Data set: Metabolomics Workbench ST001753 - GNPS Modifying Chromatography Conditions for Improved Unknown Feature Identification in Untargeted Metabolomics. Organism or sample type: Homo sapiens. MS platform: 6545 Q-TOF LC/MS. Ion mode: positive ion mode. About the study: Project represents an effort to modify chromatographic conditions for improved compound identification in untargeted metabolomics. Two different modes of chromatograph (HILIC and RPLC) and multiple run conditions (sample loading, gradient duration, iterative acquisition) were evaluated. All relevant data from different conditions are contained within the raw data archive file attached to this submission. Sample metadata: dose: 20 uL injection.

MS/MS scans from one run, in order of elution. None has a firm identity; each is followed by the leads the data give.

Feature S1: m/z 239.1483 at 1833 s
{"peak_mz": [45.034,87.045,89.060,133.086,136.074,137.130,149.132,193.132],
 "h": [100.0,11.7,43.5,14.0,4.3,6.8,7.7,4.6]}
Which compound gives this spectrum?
Likely pentaethylene glycol, OCCOCCOCCOCCOCCO or a close isomer (C10H22O6, [M+H]+). Class: Organooxygen compounds.
Ranked candidates for C10H22O6 [M+H]+: 37% pentaethylene glycol, OCCOCCOCCOCCOCCO; 63% not listed
Peak assignments: 133.086: C6H13O3+; 89.060: C4H9O2+; 87.045: C4H7O2+; 45.034: C2H5O+

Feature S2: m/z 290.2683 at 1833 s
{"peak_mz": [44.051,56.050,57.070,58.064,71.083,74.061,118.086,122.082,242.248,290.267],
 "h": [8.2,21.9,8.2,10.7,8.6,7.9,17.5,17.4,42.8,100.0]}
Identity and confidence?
[M+H]+ of C16H35NO3; a weak lead is N,N-bis(2-hydroxyethyl)dodecan-1-amine oxide, CCCCCCCCCCCC[N+]([O-])(CCO)CCO or something close to it. Class: Organonitrogen compounds.
Ranked candidates for C16H35NO3 [M+H]+: 29% N,N-bis(2-hydroxyethyl)dodecan-1-amine oxide, CCCCCCCCCCCC[N+]([O-])(CCO)CCO; 71% not listed
Peak assignments: 290.267: C16H36NO3+ (precursor); 242.248: C15H32NO+; 122.082: C4H12NO3+; 118.086: C5H12NO2+; 74.061: C3H8NO+; 58.064: C3H8N+; 57.070: C4H9+; 56.050: C3H6N+; 44.051: C2H6N+

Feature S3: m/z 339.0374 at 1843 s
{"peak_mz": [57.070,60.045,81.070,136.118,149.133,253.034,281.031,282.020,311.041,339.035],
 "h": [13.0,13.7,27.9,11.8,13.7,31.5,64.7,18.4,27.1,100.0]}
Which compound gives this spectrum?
Low-mass fragments fit 81.070 C6H9+, 60.045 C2H6NO+, 57.070 C4H9+. No confident formula. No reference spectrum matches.

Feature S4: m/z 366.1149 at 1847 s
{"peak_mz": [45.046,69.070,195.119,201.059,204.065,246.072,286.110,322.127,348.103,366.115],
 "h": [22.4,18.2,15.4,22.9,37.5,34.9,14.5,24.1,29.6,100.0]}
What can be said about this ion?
Best ion formula, uncertain: C15H21NNaO8+. A better scan would help confirm this.
Peak assignments: 366.115: C15H21NNaO8+ (precursor); 348.103: C15H19NNaO7+; 322.127: C14H21NNaO6+; 204.065: C11H10NO3+; 201.059: C5H13O8+; 69.070: C5H9+

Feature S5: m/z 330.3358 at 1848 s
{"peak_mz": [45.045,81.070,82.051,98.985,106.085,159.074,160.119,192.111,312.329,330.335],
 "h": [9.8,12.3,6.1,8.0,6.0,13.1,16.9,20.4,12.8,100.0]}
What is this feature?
Low-mass fragments fit 106.085 C4H12NO2+, 81.070 C6H9+. No confident formula. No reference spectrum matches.

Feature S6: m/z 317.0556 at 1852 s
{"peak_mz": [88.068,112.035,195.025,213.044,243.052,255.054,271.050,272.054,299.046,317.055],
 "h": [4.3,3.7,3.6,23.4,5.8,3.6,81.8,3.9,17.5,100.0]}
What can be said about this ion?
Neutral losses: H2O to 299.046, CH2O2 to 271.050. No confident formula. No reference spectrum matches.

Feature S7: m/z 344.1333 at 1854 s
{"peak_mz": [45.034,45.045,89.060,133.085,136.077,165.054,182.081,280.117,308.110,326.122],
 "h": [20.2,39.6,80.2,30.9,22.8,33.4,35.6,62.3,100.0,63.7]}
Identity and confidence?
C15H22NO8+; most likely C15H21NO8 as [M+H]+. No structure assigned. A better scan would help confirm this.
Ranked candidates for C15H21NO8 [M+H]+: 18% N-Fructosyl tyrosine, O=C(O)C(Cc1ccc(O)cc1)NCC1(O)OC(CO)C(O)C1O; 6% NC(Cc1ccc(O)cc1)C(=O)OC(C=O)C(O)C(O)C(O)CO; 3% O=C(O)C(Cc1ccc(O)cc1)NC1(CO)OC(CO)C(O)C1O; 3% N-(1-deoxy-fructopyranos-1-yl)-tyrosine betaine, O=C(O)C(Cc1ccc(O)cc1)NCC1(O)OCC(O)C(O)C1O; 70% not listed
Peak assignments: 326.122: C15H20NO7+; 280.117: C14H18NO5+; 182.081: C9H12NO3+; 165.054: C9H9O3+; 136.077: C8H10NO+; 133.085: C6H13O3+; 89.060: C4H9O2+; 45.034: C2H5O+

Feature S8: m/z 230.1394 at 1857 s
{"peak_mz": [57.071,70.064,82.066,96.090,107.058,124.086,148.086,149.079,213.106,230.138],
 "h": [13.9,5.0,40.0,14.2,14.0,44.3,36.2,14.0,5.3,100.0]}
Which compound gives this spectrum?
The ion is C12H16N5+. Class: Diazines. A better scan would help confirm this.
Peak assignments: 230.138: C12H16N5+ (precursor); 148.086: C8H10N3+; 124.086: C6H10N3+; 82.066: C5H8N+

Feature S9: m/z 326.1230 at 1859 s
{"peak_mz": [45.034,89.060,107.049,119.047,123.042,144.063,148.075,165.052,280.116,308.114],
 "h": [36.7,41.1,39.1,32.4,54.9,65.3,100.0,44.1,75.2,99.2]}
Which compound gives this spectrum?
[M+H-H2O]+ of C15H21NO8; a weak lead is N-Fructosyl tyrosine, O=C(O)C(Cc1ccc(O)cc1)NCC1(O)OC(CO)C(O)C1O or something close to it. Class: Carboxylic acids and derivatives.
Ranked candidates for C15H21NO8 [M+H-H2O]+: 24% N-Fructosyl tyrosine, O=C(O)C(Cc1ccc(O)cc1)NCC1(O)OC(CO)C(O)C1O; 12% N-(1-deoxy-fructopyranos-1-yl)-tyrosine betaine, O=C(O)C(Cc1ccc(O)cc1)NCC1(O)OCC(O)C(O)C1O; 8% O=C(O)C(Cc1ccc(O)cc1)NCC(=O)C(O)C(O)C(O)CO; 7% O=C(O)C(Cc1ccc(O)cc1)NC1(CO)OC(CO)C(O)C1O; 49% not listed
Peak assignments: 308.114: C15H18NO6+; 280.116: C14H18NO5+; 148.075: C9H10NO+; 107.049: C7H7O+; 89.060: C4H9O2+; 45.034: C2H5O+

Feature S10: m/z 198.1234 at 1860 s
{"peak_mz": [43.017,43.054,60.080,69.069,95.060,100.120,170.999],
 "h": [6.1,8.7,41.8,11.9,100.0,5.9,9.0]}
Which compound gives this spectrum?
Likely Hercynine, C[N+](C)(C)C(Cc1cnc[nH]1)C(=O)[O-] (C9H15N3O2, [M+H]+). Class: Carboxylic acids and derivatives.
Ranked candidates for C9H15N3O2 [M+H]+: 77% Hercynine, C[N+](C)(C)C(Cc1cnc[nH]1)C(=O)[O-]; 23% not listed
Peak assignments: 95.060: C5H7N2+; 69.069: C5H9+; 60.080: C3H10N+ protonated trimethylamine; 43.054: C3H7+; 43.017: C2H3O+

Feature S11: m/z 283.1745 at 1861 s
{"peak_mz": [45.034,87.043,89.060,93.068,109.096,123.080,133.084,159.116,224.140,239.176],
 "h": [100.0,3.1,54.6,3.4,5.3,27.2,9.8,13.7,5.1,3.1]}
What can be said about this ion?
Tentatively Hexaethylene glycol, OCCOCCOCCOCCOCCOCCO (C12H26O7, [M+H]+). Class: Organooxygen compounds.
Ranked candidates for C12H26O7 [M+H]+: 67% Hexaethylene glycol, OCCOCCOCCOCCOCCOCCO; 33% not listed
Peak assignments: 123.080: C8H11O+; 89.060: C4H9O2+; 45.034: C2H5O+

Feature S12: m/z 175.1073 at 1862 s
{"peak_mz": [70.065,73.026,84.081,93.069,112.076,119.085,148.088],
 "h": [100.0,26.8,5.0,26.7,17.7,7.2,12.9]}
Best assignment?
C7H15N2O3+; most likely C7H14N2O3 as [M+H]+. No structure assigned.
Ranked candidates: 18% N-acetylproline, CC(=O)N1CCCC1C(=O)O as [M+NH4]+; 10% N-Alpha-Acetyl-Ornithine, CC(=O)NC(CCCN)C(=O)O as [M+H]+; 72% not listed
Peak assignments: 112.076: C6H10NO+; 84.081: C5H10N+; 70.065: C4H8N+

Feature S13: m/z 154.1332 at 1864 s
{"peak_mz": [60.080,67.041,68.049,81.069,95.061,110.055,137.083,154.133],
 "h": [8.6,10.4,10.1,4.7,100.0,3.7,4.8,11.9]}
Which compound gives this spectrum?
Tentatively 2-(1H-imidazol-5-yl)ethyl-trimethylazanium, C[N+](C)(C)CCc1cnc[nH]1 (C8H16N3, [M]+).
Ranked candidates for C8H16N3 [M]+: 62% 2-(1H-imidazol-5-yl)ethyl-trimethylazanium, C[N+](C)(C)CCc1cnc[nH]1; 38% not listed
Peak assignments: 154.133: C8H16N3+ (precursor); 95.061: C5H7N2+; 81.069: C6H9+; 68.049: C4H6N+; 60.080: C3H10N+

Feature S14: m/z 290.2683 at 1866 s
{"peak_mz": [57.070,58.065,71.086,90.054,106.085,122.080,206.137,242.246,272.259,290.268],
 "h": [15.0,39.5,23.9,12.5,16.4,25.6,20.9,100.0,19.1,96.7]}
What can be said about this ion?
The ion is C16H36NO3+. Class: Organonitrogen compounds.
Peak assignments: 290.268: C16H36NO3+ (precursor); 272.259: C16H34NO2+; 122.080: C4H12NO3+; 90.054: C3H8NO2+; 71.086: C5H11+; 58.065: C3H8N+; 57.070: C4H9+

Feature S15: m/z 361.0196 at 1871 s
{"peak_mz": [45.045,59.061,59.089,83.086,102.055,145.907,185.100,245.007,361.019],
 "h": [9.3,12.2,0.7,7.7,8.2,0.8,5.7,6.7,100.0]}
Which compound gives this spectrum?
Low-mass fragments fit 102.055 C4H8NO2+, 83.086 C6H11+, 59.061 C2H7N2+. No confident formula. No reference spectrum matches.

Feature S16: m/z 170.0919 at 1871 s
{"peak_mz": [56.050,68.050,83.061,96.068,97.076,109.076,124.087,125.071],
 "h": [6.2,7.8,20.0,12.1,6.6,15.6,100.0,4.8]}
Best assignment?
Likely 1-Methyl-L-histidine, Cn1cnc(CC(N)C(=O)O)c1 (C7H11N3O2, [M+H]+). Class: Carboxylic acids and derivatives.
Ranked candidates for C7H11N3O2 [M+H]+: 88% 1-Methyl-L-histidine, Cn1cnc(CC(N)C(=O)O)c1; 12% not listed
Peak assignments: 125.071: C6H9N2O+; 124.087: C6H10N3+; 109.076: C6H9N2+; 97.076: C5H9N2+ from *Cc1cn(C)cn1; 83.061: C4H7N2+ from *c1cn(C)cn1; 68.050: C4H6N+; 56.050: C3H6N+

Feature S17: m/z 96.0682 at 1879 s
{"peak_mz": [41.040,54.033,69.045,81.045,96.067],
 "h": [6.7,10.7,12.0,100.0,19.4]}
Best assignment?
Low-mass fragments fit 81.045 C4H5N2+, 69.045 C3H5N2+, 54.033 C3H4N+, 41.040 C3H5+. No confident formula. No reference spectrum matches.

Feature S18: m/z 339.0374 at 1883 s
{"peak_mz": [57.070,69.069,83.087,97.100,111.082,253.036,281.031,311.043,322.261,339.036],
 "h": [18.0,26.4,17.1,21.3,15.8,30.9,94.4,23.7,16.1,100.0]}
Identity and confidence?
Neutral losses: CO to 311.043, C3H2O3 to 253.036. Low-mass fragments fit 97.100 C7H13+, 69.069 C5H9+, 57.070 C4H9+. No confident formula. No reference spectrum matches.

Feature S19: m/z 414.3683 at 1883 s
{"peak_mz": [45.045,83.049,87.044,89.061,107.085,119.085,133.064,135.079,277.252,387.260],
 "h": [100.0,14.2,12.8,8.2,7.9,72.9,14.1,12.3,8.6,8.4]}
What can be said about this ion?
Low-mass fragments fit 119.085 C9H11+, 107.085 C8H11+, 89.061 C4H9O2+, 87.044 C4H7O2+. Formula candidates: C23H48N3O3+ 0.29. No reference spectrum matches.

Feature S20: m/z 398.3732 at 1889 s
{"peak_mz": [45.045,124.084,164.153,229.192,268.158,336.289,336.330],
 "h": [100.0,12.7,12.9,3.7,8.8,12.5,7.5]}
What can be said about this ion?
Formula candidates: C23H48N3O2+ 0.19. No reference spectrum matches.

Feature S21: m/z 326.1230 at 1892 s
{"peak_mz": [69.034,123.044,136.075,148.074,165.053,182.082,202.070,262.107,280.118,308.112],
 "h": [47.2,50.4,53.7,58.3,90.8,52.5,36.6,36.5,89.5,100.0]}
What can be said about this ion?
[M+H-H2O]+ of C15H21NO8; a weak lead is N-Fructosyl tyrosine, O=C(O)C(Cc1ccc(O)cc1)NCC1(O)OC(CO)C(O)C1O or something close to it. Class: Carboxylic acids and derivatives.
Ranked candidates for C15H21NO8 [M+H-H2O]+: 24% N-Fructosyl tyrosine, O=C(O)C(Cc1ccc(O)cc1)NCC1(O)OC(CO)C(O)C1O; 12% N-(1-deoxy-fructopyranos-1-yl)-tyrosine betaine, O=C(O)C(Cc1ccc(O)cc1)NCC1(O)OCC(O)C(O)C1O; 8% O=C(O)C(Cc1ccc(O)cc1)NCC(=O)C(O)C(O)C(O)CO; 7% O=C(O)C(Cc1ccc(O)cc1)NC1(CO)OC(CO)C(O)C1O; 49% not listed
Peak assignments: 308.112: C15H18NO6+; 280.118: C14H18NO5+; 262.107: C14H16NO4+; 202.070: C8H12NO5+; 182.082: C9H12NO3+; 136.075: C8H10NO+; 123.044: C7H7O2+; 69.034: C4H5O+

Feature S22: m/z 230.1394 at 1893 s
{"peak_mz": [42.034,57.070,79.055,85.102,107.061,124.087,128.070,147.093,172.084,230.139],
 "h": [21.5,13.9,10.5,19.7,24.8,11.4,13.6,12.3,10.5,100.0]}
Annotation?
The ion is C12H16N5+. Class: Diazines. A better scan would help confirm this.
Peak assignments: 230.139: C12H16N5+ (precursor); 124.087: C6H10N3+; 107.061: C6H7N2+; 85.102: C6H13+; 79.055: C6H7+; 57.070: C4H9+; 42.034: C2H4N+

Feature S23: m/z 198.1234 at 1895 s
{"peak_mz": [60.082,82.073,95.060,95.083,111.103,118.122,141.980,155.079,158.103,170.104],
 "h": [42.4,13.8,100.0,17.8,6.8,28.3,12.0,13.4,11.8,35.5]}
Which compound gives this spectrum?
Best ion formula, uncertain: C9H16N3O2+.
Ranked candidates for C9H15N3O2 [M+H]+: 34% Hercynine, C[N+](C)(C)C(Cc1cnc[nH]1)C(=O)[O-]; 66% not listed
Peak assignments: 95.060: C5H7N2+; 60.082: C3H10N+

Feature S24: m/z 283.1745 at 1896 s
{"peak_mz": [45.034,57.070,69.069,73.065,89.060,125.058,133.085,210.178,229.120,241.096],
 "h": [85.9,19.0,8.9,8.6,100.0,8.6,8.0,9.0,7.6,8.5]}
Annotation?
Tentatively Hexaethylene glycol, OCCOCCOCCOCCOCCOCCO (C12H26O7, [M+H]+). Class: Organooxygen compounds.
Ranked candidates for C12H26O7 [M+H]+: 66% Hexaethylene glycol, OCCOCCOCCOCCOCCOCCO; 34% not listed
Peak assignments: 133.085: C6H13O3+; 89.060: C4H9O2+; 73.065: C4H9O+; 69.069: C5H9+; 57.070: C4H9+; 45.034: C2H5O+

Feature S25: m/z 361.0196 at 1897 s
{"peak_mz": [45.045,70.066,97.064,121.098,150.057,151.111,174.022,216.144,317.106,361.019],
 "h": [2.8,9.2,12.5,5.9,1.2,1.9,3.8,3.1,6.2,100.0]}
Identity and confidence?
Low-mass fragments fit 70.066 C4H8N+. No confident formula. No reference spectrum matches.

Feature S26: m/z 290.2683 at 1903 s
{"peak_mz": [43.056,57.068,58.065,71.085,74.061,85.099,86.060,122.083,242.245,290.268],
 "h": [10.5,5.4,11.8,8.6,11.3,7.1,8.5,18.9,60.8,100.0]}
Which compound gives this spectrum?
The ion is C16H36NO3+. A better scan would help confirm this.

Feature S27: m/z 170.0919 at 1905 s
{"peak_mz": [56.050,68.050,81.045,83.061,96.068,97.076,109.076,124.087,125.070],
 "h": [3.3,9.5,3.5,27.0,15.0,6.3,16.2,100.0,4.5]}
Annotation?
Likely 1-Methyl-L-histidine, Cn1cnc(CC(N)C(=O)O)c1 (C7H11N3O2, [M+H]+). Class: Carboxylic acids and derivatives.
Ranked candidates for C7H11N3O2 [M+H]+: 88% 1-Methyl-L-histidine, Cn1cnc(CC(N)C(=O)O)c1; 12% not listed
Peak assignments: 125.070: C6H9N2O+; 124.087: C6H10N3+; 109.076: C6H9N2+; 97.076: C5H9N2+ from *Cc1cn(C)cn1; 83.061: C4H7N2+ from *c1cn(C)cn1; 68.050: C4H6N+

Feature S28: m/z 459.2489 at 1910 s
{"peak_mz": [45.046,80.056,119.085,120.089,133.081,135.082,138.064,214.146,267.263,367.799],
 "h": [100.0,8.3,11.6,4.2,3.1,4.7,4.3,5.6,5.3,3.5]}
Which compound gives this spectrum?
Formula candidates: C25H35N2O6+ 0.11. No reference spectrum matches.

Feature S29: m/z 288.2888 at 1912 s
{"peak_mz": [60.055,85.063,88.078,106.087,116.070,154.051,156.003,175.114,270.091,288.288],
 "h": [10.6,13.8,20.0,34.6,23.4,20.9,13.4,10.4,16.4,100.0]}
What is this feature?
The ion is C17H38NO2+.

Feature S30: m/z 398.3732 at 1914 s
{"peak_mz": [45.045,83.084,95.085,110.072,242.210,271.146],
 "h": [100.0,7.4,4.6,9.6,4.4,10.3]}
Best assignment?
Formula candidates: C23H48N3O2+ 0.41. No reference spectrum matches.

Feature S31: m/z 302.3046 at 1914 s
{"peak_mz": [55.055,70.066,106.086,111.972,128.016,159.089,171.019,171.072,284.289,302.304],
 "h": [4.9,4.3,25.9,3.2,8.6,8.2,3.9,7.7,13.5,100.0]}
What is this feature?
C18H40NO2+; most likely C18H39NO2 as [M+H]+. No structure assigned.

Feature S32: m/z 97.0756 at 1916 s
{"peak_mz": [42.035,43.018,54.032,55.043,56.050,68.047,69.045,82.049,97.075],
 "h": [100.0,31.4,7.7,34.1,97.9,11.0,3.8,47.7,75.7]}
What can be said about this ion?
The ion is C5H9N2+. Class: Azoles. A better scan would help confirm this.
Peak assignments: 97.075: C5H9N2+ (precursor); 56.050: C3H6N+; 42.035: C2H4N+

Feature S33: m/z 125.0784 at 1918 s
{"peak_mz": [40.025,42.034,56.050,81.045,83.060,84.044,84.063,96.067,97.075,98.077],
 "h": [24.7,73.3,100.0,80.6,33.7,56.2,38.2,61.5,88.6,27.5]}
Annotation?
Low-mass fragments fit 42.034 C2H4N+. No confident formula. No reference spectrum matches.

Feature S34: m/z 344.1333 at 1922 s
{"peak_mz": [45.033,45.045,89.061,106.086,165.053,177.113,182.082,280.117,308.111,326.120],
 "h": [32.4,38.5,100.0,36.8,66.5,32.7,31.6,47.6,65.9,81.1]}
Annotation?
[M+H]+ of C15H21NO8; a weak lead is N-Fructosyl tyrosine, O=C(O)C(Cc1ccc(O)cc1)NCC1(O)OC(CO)C(O)C1O or something close to it.
Ranked candidates for C15H21NO8 [M+H]+: 16% N-Fructosyl tyrosine, O=C(O)C(Cc1ccc(O)cc1)NCC1(O)OC(CO)C(O)C1O; 8% N-(1-deoxy-fructopyranos-1-yl)-tyrosine betaine, O=C(O)C(Cc1ccc(O)cc1)NCC1(O)OCC(O)C(O)C1O; 6% O=C(O)C(Cc1ccc(O)cc1)NC1(CO)OC(CO)C(O)C1O; 3% O=CC(NC(Cc1ccc(O)cc1)C(=O)O)C(O)C(O)C(O)CO (in silico); 67% not listed
Peak assignments: 308.111: C15H18NO6+; 280.117: C14H18NO5+; 182.082: C9H12NO3+; 177.113: C8H17O4+; 106.086: C4H12NO2+; 89.061: C4H9O2+; 45.033: C2H5O+
